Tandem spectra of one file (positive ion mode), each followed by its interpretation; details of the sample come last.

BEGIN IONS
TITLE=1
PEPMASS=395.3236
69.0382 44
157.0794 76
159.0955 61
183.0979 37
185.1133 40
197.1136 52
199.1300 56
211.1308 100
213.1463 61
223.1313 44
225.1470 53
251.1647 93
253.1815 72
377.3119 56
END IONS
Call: Mass differences fit H2O to 377.3119. RT = 353 s

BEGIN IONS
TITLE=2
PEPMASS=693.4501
154.9882 4
187.1283 4
521.4328 20
522.4361 9
539.4429 20
540.4483 9
595.4709 94 C39H63O4+ (H3PO4 lost)
596.4744 49
597.4778 13
599.5021 4
613.4845 10 C39H65O5+ (HPO3 lost)
614.4868 5
675.4382 5 C39H64O7P+ (H2O lost)
693.4498 100 C39H66O8P+ precursor
END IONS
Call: C39H66O8P+; most likely C39H65O8P as [M+H]+. No structure assigned. A better scan would help confirm this. RT = 357 s

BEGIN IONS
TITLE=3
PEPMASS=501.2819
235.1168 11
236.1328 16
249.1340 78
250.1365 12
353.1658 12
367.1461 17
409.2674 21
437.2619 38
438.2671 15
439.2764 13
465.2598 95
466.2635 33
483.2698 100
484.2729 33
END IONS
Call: Mass differences fit H2O to 483.2698, 2 H2O to 465.2598. RT = 358 s

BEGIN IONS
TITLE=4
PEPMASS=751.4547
184.0540 19
486.3782 11
595.4725 26 C37H64NaO4+ (C2H5O6P lost)
596.4772 14 C37H65NaO4+•
617.4552 100 C34H66O7P+ (C5H3NaO3 lost)
618.4583 40
633.4496 24
635.4613 17
715.4334 57
716.4362 31
731.4285 12
748.6136 22
749.4143 16
749.6156 12
END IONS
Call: Ion formula probably C39H69NaO10P+. This ion alone may not settle the call. RT = 360 s

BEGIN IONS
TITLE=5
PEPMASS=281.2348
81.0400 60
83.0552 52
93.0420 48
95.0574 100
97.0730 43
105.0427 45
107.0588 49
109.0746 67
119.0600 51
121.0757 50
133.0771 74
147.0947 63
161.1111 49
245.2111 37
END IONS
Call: Fragments with one fitting formula: 121.0757 C7H9N2+. RT = 361 s

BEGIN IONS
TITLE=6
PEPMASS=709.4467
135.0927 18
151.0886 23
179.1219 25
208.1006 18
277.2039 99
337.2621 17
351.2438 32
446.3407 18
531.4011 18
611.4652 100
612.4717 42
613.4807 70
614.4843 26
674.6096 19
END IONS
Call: Unknown. RT = 366 s

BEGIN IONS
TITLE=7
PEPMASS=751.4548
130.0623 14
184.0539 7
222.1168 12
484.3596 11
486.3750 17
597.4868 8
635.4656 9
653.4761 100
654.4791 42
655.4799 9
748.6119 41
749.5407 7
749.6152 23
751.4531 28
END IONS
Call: Ion formula probably C39H69NaO10P+. This ion alone may not settle the call. RT = 386 s

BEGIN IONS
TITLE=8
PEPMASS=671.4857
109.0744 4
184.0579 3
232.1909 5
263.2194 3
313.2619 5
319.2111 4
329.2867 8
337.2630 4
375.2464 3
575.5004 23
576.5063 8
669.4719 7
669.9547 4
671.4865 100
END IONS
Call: Unassigned. RT = 389 s

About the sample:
Organism: Cortinarius croceus
Mass spectrometer: impact HD
Material: mushroom fruiting body tissue
Setting: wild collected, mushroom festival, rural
Extract: methanol
Title: Mount Pisgah Mushrooms 2019 Samples
